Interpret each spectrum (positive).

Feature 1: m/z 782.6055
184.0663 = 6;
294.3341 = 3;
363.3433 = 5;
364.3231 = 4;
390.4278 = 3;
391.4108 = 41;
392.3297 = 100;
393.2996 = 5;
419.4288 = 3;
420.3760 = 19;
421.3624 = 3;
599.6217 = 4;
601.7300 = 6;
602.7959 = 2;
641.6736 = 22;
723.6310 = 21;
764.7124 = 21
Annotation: Best ion formula, uncertain: C45H85NO7P+. Eluted at 62.0 min.
Peak assignments: 393.2996: C24H41O4+

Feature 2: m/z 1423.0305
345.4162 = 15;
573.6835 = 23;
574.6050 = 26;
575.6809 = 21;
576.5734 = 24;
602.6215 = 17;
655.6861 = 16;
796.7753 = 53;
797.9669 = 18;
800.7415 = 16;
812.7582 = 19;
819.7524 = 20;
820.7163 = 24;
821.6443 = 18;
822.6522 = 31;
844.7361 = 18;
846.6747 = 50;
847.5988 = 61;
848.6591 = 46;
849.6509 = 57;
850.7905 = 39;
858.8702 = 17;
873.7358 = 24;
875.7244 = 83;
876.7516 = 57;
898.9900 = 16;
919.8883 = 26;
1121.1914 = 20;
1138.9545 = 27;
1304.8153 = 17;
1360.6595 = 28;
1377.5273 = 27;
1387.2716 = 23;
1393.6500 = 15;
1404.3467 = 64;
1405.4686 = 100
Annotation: Best ion formula, uncertain: C77H150NO17P2+. Much of the strong signal is not assigned to this ion. Eluted at 67.0 min.

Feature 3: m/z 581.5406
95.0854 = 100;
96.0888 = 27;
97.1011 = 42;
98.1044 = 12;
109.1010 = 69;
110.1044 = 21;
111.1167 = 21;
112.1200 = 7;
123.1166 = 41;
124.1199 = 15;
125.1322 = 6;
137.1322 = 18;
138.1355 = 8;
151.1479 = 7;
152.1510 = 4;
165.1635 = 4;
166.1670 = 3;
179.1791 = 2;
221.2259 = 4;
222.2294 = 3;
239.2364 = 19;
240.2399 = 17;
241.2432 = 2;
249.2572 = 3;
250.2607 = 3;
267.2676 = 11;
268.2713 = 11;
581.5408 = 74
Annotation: Low-mass fragments fit 151.1479 C11H19+, 137.1322 C10H17+, 125.1322 C9H17+, 123.1166 C9H15+, 111.1167 C8H15+, 109.1010 C8H13+, 97.1011 C7H13+, 95.0854 C7H11+. Eluted at 63.0 min.

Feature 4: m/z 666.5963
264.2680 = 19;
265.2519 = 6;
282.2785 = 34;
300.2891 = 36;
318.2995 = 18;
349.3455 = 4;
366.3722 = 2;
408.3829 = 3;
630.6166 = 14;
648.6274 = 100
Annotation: Best ion formula, uncertain: C41H80NO5+. Eluted at 62.4 min.

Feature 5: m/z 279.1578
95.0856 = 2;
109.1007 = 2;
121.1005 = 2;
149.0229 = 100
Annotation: [M+H]+ of C16H22O4; a weak lead is Dibutyl phthalate, CCCCOC(=O)c1ccccc1C(=O)OCCCC or something close to it. Eluted at 68.1 min.
Structure candidates for C16H22O4 [M+H]+, most likely first: Dibutyl phthalate, CCCCOC(=O)c1ccccc1C(=O)OCCCC: 0.52 | Diisobutyl phthalate, CC(C)COC(=O)c1ccccc1C(=O)OCC(C)C: 0.07 | MEHP, CCCCC(CC)COC(=O)c1ccccc1C(=O)O: 0.05 | other: 0.36
Peak assignments: 149.0229: C8H5O3+

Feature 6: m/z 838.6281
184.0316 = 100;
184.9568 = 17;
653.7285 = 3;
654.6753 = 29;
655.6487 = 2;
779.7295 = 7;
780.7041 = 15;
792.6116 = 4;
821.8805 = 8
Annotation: Tentatively the lipid PC 40:4 (C48H88NO8P, [M+H]+). Eluted at 59.6 min.

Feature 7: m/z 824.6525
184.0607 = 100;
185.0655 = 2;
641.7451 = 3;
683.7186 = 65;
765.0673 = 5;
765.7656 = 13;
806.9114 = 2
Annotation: Best ion formula, uncertain: C48H91NO7P+. This scan alone may not settle the call. Eluted at 61.5 min.
Peak assignments: 184.0607: C8H10NO4+

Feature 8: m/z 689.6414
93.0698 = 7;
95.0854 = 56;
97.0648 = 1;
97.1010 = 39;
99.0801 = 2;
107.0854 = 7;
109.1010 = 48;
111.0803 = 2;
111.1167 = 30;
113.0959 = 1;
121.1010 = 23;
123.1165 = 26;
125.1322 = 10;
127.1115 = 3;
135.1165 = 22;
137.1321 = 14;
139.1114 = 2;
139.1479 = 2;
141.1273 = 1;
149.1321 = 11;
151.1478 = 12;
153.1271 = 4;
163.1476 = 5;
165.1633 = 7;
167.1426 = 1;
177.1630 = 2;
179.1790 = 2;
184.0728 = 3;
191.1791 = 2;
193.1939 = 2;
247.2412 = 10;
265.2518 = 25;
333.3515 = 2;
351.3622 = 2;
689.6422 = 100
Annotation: Best ion formula, uncertain: C45H85O4+. Eluted at 65.8 min.
Peak assignments: 689.6422: precursor | 351.3622: C24H47O+ | 265.2518: C18H33O+ | 247.2412: C18H31+ | 179.1790: C13H23+ | 165.1633: C12H21+ | 163.1476: C12H19+ | 153.1271: C10H17O+ | 151.1478: C11H19+ | 149.1321: C11H17+ | 137.1321: C10H17+ | 135.1165: C10H15+ | 127.1115: C8H15O+ | 125.1322: C9H17+ | 123.1165: C9H15+ | 121.1010: C9H13+ | 111.1167: C8H15+ | 109.1010: C8H13+ | 107.0854: C8H11+ | 97.1010: C7H13+ | 95.0854: C7H11+ | 93.0698: C7H9+

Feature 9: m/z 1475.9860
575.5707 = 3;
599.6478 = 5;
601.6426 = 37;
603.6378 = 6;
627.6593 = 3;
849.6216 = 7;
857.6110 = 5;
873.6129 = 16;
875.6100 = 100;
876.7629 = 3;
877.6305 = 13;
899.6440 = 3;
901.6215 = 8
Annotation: Best ion formula, uncertain: C81H146NaO17P2+. This scan alone may not settle the call. Much of the strong signal is not assigned to this ion. Eluted at 66.1 min.

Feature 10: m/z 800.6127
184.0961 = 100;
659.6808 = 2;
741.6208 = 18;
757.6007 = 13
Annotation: Best ion formula, uncertain: C45H87NO8P+. Eluted at 58.1 min.
Peak assignments: 184.0961: C9H14NO3+

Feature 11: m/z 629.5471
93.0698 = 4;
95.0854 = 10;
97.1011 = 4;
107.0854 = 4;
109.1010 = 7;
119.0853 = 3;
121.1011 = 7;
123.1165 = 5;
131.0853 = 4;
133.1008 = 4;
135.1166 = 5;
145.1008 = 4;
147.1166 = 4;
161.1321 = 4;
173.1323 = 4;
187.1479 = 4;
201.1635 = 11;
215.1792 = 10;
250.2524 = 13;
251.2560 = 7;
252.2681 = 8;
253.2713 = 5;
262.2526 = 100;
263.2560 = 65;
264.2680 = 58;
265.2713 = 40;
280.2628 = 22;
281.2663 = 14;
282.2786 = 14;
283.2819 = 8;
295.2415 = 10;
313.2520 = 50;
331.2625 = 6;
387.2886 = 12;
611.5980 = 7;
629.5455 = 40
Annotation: Low-mass fragments fit 123.1165 C9H15+, 121.1011 C9H13+, 109.1010 C8H13+, 95.0854 C7H11+. Eluted at 61.6 min.

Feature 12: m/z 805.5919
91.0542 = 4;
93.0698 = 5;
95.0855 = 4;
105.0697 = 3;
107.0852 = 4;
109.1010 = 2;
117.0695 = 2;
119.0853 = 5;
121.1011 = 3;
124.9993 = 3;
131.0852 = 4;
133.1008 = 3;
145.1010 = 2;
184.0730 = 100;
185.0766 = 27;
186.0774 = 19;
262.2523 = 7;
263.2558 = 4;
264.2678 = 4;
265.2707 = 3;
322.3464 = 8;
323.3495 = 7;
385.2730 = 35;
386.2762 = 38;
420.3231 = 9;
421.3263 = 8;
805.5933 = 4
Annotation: Best ion formula, uncertain: C47H83NO7P+. The selected precursor is its M+1 isotope peak. Eluted at 60.4 min.

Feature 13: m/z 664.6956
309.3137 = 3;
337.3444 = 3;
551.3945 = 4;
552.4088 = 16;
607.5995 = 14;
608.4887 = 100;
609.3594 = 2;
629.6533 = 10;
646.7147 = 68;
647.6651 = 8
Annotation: Best ion formula, uncertain: C44H90NO2+. Much of the strong signal is not assigned to this ion. Eluted at 65.1 min.

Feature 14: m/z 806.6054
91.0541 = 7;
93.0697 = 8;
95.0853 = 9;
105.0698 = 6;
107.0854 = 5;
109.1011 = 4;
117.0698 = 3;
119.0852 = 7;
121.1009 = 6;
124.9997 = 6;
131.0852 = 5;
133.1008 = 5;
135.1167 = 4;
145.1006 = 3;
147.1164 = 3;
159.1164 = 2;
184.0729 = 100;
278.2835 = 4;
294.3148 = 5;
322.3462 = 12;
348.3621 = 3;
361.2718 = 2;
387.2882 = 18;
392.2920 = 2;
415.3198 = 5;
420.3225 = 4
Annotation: Best ion formula, uncertain: C47H85NO7P+. Eluted at 61.5 min.
Peak assignments: 415.3198: C27H43O3+ | 387.2882: C25H39O3+ | 322.3462: C22H44N+ | 294.3148: C20H40N+ | 184.0729: C5H15NO4P+ | 133.1008: C10H13+ | 131.0852: C10H11+ | 124.9997: C2H6O4P+ | 121.1009: C9H13+ | 119.0852: C9H11+ | 107.0854: C8H11+ | 105.0698: C8H9+ | 95.0853: C7H11+ | 93.0697: C7H9+ | 91.0541: C7H7+

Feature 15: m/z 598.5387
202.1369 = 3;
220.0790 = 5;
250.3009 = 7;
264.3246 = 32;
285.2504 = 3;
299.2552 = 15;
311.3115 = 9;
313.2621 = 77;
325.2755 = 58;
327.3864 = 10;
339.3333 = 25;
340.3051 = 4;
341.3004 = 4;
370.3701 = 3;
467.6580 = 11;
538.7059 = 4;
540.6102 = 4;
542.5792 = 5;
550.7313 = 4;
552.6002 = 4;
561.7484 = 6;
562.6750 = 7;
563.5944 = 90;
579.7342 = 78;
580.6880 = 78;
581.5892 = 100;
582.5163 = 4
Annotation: Best ion formula, uncertain: C36H72NO5+. Eluted at 59.7 min.

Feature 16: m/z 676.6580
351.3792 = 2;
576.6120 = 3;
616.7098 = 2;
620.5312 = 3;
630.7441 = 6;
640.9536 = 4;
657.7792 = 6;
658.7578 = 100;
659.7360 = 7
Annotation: The ion is C44H86NO3+. This scan alone may not settle the call. Much of the strong signal is not assigned to this ion. Eluted at 65.2 min.

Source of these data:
Sample origin: Homo sapiens
Acquired on: LTQ Orbitrap Velos
Sample: treatment: mock infection (control); material: primary lung fibroblasts; time: 48 h; method: lipidomics LC-MS/MS, HSST3 column, positive mode
Data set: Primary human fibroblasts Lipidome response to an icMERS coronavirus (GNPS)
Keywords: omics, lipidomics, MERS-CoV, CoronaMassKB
